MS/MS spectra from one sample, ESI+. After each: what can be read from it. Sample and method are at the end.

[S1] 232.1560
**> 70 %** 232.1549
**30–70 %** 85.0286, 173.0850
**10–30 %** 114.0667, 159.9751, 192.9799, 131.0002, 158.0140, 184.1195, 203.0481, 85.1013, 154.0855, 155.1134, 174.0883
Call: Ion formula probably C11H22NO4+. Observed at 0.8 min.

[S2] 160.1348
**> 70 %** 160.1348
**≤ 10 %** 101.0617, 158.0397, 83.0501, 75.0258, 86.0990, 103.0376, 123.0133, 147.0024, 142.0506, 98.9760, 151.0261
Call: Ion formula probably C8H18NO2+. Estimated probability 0.82. Observed at 0.4 min.
Assigned peaks: m/z 83.0501 C5H7O+ loss of C3H11NO | m/z 101.0617 C5H9O2+ loss of C3H9N | m/z 160.1348 precursor

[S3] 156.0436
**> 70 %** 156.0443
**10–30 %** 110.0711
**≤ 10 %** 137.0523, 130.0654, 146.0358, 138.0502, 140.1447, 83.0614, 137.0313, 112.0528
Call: Unassigned. Observed at 0.3 min.

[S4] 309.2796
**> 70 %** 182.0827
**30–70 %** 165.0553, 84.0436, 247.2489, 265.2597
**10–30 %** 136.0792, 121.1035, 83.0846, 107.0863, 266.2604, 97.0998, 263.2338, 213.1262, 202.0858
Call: Ion formula probably C20H37O2+. Much of the strong signal is not assigned to this ion. Observed at 1.7 min.

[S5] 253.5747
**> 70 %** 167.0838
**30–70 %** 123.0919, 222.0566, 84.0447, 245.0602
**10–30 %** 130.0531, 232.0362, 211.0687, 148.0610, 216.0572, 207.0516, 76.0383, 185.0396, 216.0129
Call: Not annotated. Observed at 1.7 min.

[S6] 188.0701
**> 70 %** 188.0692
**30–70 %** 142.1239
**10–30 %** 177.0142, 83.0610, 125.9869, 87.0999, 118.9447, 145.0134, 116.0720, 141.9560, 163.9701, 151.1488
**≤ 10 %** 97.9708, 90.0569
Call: The ion is C9H11NNaO2+. This ion alone may not settle the call. Observed at 0.8 min.

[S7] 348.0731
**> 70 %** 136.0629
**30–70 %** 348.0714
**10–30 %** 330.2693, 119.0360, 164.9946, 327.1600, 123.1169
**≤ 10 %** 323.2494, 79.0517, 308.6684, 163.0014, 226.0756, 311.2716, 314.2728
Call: Ion formula probably C10H15N5O7P+. Estimated probability 0.69. Observed at 1.0 min.

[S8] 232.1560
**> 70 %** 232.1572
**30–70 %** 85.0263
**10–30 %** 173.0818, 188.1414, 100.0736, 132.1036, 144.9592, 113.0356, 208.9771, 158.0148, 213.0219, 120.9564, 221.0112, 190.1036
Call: Mass differences fit C3H9N to 173.0818. Observed at 0.4 min.

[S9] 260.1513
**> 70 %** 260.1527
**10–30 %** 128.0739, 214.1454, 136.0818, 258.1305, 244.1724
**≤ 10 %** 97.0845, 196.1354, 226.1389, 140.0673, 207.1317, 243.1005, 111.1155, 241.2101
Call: Ion formula probably C12H22NO5+. A better scan would help confirm this. Observed at 1.6 min.

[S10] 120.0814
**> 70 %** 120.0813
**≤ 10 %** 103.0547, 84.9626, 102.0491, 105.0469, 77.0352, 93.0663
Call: The ion is C8H10N+. Possibly formed in the source. Observed at 0.4 min.

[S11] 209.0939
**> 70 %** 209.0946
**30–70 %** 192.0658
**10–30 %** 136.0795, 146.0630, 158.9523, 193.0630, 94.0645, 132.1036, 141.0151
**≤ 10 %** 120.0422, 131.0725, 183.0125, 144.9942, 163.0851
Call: C10H13N2O3+; most likely C10H12N2O3 as [M+H]+. No structure assigned. Observed at 0.9 min.

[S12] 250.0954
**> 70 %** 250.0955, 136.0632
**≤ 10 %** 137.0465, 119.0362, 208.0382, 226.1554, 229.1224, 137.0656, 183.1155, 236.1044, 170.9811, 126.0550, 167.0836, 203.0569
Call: Ion formula probably C10H12N5O3+. This ion alone may not settle the call. Estimated probability 0.57. Observed at 1.6 min.
Assigned peaks: m/z 119.0362 C5H3N4+ | m/z 136.0632 C5H6N5+ | m/z 137.0465 C5H5N4O+ | m/z 250.0955 precursor

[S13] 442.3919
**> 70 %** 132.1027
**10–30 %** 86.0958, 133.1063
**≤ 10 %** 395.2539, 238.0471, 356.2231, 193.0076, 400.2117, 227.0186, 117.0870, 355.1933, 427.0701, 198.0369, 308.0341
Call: Tentative formulas, best first: C26H52NO4+ (44% of fragment height). If right, neutral C26H51NO4, [M+H]+. Under C26H52NO4+: peaks explained: 132.1027 C6H14NO2+, 86.0958 C5H12N+. Observed at 0.6 min.

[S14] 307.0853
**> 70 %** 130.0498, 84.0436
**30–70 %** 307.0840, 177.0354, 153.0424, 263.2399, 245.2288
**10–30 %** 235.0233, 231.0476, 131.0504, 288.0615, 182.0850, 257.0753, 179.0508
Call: Unknown. Observed at 0.6 min.

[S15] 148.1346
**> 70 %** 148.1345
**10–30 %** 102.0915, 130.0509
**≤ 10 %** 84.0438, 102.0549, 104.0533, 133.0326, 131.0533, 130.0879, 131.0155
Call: Ion formula probably C7H18NO2+. A better scan would help confirm this. Observed at 0.3 min.

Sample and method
Species: Mus musculus
MS platform: maXis
Preparation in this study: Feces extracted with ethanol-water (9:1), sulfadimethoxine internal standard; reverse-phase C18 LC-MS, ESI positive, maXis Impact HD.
This injection: extract: ethanol-water (9:1); genotype: Cd8a knockout; strain: C57Bl/6; treatment: normal chow diet; antibiotics: none; material: feces; time: 11 months; health: CD8KO; method: reverse phase C18, ESI positive, maXis Impact HD
Study: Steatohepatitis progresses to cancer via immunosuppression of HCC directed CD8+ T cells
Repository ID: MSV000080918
